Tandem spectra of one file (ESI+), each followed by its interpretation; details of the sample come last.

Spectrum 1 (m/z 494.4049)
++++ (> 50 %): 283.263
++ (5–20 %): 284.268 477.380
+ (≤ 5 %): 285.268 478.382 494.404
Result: Best ion formula, uncertain: C26H56NO7+. Another ion of the same compound would help confirm this. Some main peaks are unassigned, so the spectrum may be mixed. Retention 7.5 min.

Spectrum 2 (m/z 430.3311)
++++ (> 50 %): 120.080 [C8H10N+] 166.086 [C9H12NO2+]
+++ (20–50 %): 283.262 [C18H35O2+] 430.330 [C27H44NO3+ (precursor)]
++ (5–20 %): 121.083 167.090
+ (≤ 5 %): 131.048 149.059 265.250 284.263 384.329
Result: Tentatively the lipid FA 18:1 amide of phenylalanine (C27H43NO3, [M+H]+). Estimated probability 0.65. Retention 7.6 min.

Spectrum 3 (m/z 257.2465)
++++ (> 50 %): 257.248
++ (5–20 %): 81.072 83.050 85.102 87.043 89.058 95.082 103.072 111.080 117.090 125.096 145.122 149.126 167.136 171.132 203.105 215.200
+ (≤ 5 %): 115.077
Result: Best ion formula, uncertain: C16H33O2+. Retention 7.6 min.

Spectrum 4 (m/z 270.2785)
++++ (> 50 %): 270.279 [C17H36NO+ (precursor)]
+ (≤ 5 %): 85.101 [C6H13+] 137.134
Result: Best ion formula, uncertain: C17H36NO+. This scan alone may not settle the call. Estimated probability 0.87. Retention 7.6 min.

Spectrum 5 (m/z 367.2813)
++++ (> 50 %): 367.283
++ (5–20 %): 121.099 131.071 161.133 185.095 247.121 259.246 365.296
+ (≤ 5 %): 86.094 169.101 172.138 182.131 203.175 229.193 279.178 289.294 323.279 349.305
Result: No annotation. Retention 7.6 min.

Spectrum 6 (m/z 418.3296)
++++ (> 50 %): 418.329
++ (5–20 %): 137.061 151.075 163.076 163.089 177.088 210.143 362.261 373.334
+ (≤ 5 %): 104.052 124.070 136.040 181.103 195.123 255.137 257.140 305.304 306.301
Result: Best ion formula, uncertain: C26H44NO3+. This scan alone may not settle the call. Retention 7.6 min.

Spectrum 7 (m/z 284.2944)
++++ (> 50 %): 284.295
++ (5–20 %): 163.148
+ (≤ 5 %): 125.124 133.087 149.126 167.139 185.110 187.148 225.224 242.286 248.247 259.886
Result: Best ion formula, uncertain: C18H38NO+. Retention 7.6 min.

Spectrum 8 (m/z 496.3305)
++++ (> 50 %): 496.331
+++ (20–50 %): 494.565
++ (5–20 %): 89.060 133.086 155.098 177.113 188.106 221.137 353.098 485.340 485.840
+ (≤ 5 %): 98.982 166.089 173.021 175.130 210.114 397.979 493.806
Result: By mass alone: 133.086 C6H13O3+, 89.060 C4H9O2+. Often a marker: 133.086 (polyethylene glycol unit), 89.060 (polyethylene glycol unit); isomers are possible. Retention 7.6 min.

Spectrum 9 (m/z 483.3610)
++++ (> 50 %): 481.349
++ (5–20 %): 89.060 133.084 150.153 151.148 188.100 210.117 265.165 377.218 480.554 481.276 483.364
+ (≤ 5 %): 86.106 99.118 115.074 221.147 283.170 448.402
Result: By mass alone: 151.148 C11H19+, 89.060 C4H9O2+. Retention 7.6 min.

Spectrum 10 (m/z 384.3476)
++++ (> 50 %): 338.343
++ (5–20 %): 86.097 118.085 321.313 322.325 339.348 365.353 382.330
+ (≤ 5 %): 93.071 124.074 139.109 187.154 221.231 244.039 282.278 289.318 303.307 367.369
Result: Ion formula C23H46NO3+; adduct and structure open. Retention 7.7 min.

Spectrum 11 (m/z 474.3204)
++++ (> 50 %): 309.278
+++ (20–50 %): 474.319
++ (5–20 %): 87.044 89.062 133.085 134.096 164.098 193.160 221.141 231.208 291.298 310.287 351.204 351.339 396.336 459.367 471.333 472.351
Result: Best ion formula, uncertain: C29H46O3P+. What was isolated is the M+1 isotope of that ion. Retention 7.7 min.

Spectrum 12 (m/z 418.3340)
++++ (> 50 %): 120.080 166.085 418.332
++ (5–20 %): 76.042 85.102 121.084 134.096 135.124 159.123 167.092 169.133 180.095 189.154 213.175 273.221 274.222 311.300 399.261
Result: By mass alone: 169.133 C9H17N2O+, 159.123 C6H15N4O+, 134.096 C9H12N+, 120.080 C8H10N+. Often a marker: 120.080 (phenylalanine immonium); isomers are possible. Retention 7.7 min.

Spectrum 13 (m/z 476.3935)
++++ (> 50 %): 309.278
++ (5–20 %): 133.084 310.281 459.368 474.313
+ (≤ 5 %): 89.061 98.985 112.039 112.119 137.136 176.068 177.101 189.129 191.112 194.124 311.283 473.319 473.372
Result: Best ion formula, uncertain: C26H54NO6+. This scan alone may not settle the call. Some main peaks are unassigned, so the spectrum may be mixed. Retention 7.7 min.

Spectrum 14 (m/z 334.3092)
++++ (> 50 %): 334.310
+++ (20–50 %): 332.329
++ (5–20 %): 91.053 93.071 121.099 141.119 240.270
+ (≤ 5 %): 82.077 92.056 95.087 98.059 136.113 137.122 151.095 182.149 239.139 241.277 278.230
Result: Ion formula C22H40NO+; adduct and structure open. This scan alone may not settle the call. Retention 7.7 min.

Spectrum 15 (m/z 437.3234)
++++ (> 50 %): 437.323 [C24H46NaO5+ (precursor)]
++ (5–20 %): 98.984
+ (≤ 5 %): 80.970 85.099 89.059 117.000 127.106 161.131 [C12H17+] 182.092 261.255 277.249 [C17H34NaO+] 291.747 321.335 328.785 377.271 421.345 435.341 435.377
Result: Best ion formula, uncertain: C24H46NaO5+. Another ion of the same compound would help confirm this. Estimated probability 0.66. Retention 7.7 min.

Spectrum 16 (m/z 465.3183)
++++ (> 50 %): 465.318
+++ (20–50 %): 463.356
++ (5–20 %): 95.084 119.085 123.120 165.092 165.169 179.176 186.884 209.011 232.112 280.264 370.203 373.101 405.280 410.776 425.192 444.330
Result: Best ion formula, uncertain: C25H46NaO6+. This scan alone may not settle the call. Retention 7.7 min.

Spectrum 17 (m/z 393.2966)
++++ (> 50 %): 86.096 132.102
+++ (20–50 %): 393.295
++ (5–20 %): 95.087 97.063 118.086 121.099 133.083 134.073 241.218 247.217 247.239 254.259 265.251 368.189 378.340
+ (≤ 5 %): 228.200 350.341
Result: Mass differences fit C6H10O4 to 247.239. By mass alone: 132.102 C6H14NO2+, 118.086 C5H12NO2+, 86.096 C5H12N+. Often a marker: 86.096 (leucine or isoleucine immonium); isomers are possible. Retention 7.7 min.

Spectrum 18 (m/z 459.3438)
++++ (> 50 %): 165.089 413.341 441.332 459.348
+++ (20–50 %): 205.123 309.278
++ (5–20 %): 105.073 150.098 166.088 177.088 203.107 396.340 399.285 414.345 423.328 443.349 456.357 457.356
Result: Ion formula C29H47O4+; adduct and structure open. This scan alone may not settle the call. Retention 7.7 min.

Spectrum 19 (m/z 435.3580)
++++ (> 50 %): 98.984 [H4O4P+]
++ (5–20 %): 85.094 109.090 116.059 118.078 [C9H10+•] 134.097 142.082 157.125 173.024 193.187 195.118 197.093 [C7H18O4P+] 214.992 267.170 [C12H28O4P+] 275.170 356.276 419.345 433.377
Result: C24H52O4P+; most likely C24H51O4P as [M+H]+. No structure assigned. Estimated probability 0.84. Retention 7.8 min.
Structure candidates for C24H51O4P [M+H]+, most likely first: Tris(2-ethylhexyl)phosphate, CCCCC(CC)COP(=O)(OCC(CC)CCCC)OCC(CC)CCCC: 35%; didodecyl hydrogen phosphate, CCCCCCCCCCCCOP(=O)(O)OCCCCCCCCCCCC: 8%; trioctyl phosphate, CCCCCCCCOP(=O)(OCCCCCCCC)OCCCCCCCC: 3%; other: 54%

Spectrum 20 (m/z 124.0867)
++++ (> 50 %): 124.086 [C6H10N3+ (precursor)]
+ (≤ 5 %): 83.060 [C4H7N2+ (loss of C2H3N)] 96.040
Result: Best ion formula, uncertain: C6H10N3+. This scan alone may not settle the call. Estimated probability 0.77. Retention 7.8 min.

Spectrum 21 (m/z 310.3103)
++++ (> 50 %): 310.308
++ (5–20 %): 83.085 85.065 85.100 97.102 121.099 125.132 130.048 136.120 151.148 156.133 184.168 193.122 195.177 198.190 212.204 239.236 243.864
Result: Best ion formula, uncertain: C20H40NO+. Retention 7.8 min.

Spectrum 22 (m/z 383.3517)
++++ (> 50 %): 109.100 [C8H13+]
+++ (20–50 %): 127.109
++ (5–20 %): 87.043 [C4H7O2+] 95.084 [C7H11+] 110.105 118.089 132.103 213.836 338.339 381.227 381.325 383.351 [C24H47O3+ (precursor)]
+ (≤ 5 %): 133.069 133.114 189.006 239.249 275.266 366.336
Result: Best ion formula, uncertain: C24H47O3+. Estimated probability 0.83. Retention 7.8 min.

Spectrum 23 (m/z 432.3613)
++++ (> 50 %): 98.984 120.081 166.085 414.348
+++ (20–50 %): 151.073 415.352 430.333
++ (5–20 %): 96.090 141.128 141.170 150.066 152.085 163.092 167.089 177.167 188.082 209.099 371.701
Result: By mass alone: 120.081 C8H10N+. Often a marker: 120.081 (phenylalanine immonium); isomers are possible. Retention 7.8 min.

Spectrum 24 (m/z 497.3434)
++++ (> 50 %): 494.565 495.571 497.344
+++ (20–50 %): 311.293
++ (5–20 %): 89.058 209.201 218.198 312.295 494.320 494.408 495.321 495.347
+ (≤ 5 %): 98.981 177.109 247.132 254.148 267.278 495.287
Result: Best ion formula, uncertain: C26H50NaO7+. Another ion of the same compound would help confirm this. Retention 7.8 min.

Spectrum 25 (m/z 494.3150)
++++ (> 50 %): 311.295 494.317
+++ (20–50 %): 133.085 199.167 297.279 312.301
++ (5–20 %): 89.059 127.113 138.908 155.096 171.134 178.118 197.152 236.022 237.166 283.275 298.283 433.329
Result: By mass alone: 133.085 C6H13O3+, 89.059 C4H9O2+. Often a marker: 133.085 (polyethylene glycol unit); isomers are possible. Retention 7.8 min.

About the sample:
Species: Homo sapiens
Acquired on: maXis
Study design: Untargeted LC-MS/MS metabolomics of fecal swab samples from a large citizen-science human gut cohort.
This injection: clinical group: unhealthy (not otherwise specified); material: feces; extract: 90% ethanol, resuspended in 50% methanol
Data set: AmericanGut3K dataset
